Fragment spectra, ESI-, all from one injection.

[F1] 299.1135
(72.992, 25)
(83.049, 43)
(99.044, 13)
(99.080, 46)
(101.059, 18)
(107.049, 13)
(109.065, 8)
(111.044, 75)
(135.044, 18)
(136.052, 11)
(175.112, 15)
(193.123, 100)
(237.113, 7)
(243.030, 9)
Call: C14H19O7-; most likely C14H20O7 as [M-H]-. No structure assigned. Collision energy 27.5.

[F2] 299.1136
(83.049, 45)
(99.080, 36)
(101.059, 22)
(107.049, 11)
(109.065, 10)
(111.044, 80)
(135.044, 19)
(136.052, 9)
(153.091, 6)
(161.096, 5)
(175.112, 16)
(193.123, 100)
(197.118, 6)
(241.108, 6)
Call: C14H19O7-; most likely C14H20O7 as [M-H]-. No structure assigned. Collision energy 27.5.

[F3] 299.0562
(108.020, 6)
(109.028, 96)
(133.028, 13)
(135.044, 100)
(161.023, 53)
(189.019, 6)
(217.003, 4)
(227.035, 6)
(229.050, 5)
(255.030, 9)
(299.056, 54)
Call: C16H11O6-; most likely C16H12O6 as [M-H]-. No structure assigned. Collision energy 27.5.

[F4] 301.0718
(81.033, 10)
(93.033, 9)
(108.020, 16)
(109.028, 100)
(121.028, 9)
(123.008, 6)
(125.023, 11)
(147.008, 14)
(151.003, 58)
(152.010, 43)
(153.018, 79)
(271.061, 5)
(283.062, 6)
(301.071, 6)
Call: Ion formula C16H13O6-; adduct and structure open. Collision energy 27.5.

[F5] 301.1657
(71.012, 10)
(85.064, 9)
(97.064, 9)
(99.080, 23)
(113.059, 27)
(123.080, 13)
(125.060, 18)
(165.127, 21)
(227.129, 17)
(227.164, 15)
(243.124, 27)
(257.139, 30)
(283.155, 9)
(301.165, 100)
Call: Ion formula C15H25O6-; adduct and structure open. Collision energy 27.5.

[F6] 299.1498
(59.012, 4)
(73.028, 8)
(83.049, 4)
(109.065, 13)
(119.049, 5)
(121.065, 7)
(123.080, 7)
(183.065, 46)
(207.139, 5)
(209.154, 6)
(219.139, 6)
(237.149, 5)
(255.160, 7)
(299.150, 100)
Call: Best ion formula, uncertain: C15H23O6-. Collision energy 27.5.

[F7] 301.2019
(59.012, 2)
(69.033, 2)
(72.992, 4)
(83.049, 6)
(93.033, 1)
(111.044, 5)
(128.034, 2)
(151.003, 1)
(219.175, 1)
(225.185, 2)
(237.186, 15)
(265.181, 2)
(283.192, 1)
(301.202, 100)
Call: Ion formula C16H29O5-; adduct and structure open. Collision energy 27.5.

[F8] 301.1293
(59.012, 8)
(99.007, 20)
(99.080, 20)
(109.028, 6)
(109.065, 35)
(111.007, 14)
(169.159, 6)
(179.107, 40)
(195.138, 27) (C12H19O2- (C2H2O5 lost))
(213.149, 14) (C12H21O3- (C2O4 lost))
(223.097, 12) (C12H15O4- (C2H6O3 lost))
(239.129, 40) (C13H19O4- (CH2O3 lost))
(283.119, 100) (C14H19O6- (H2O lost))
(301.129, 96) (C14H21O7- (precursor))
Call: C14H21O7-; most likely C14H22O7 as [M-H]-. No structure assigned. Estimated probability 0.82. Collision energy 27.5.
Structure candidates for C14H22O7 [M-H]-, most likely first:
3-(carboxymethyl)-8-(2-oxoethyl)decanedioic acid, O=CCC(CCCCC(CC(=O)O)CC(=O)O)CC(=O)O 14%
2-hydroxyundec-4-ene-1,2,3-tricarboxylic acid, CCCCCCC=CC(C(=O)O)C(O)(CC(=O)O)C(=O)O 4%
4-(2-carboxyethyl)-4,6-dimethyl-5-oxononanedioic acid, CC(CCC(=O)O)C(=O)C(C)(CCC(=O)O)CCC(=O)O 4%
something else 78%

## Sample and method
Study organism: Ginkgo biloba
MS platform: Q Exactive
Data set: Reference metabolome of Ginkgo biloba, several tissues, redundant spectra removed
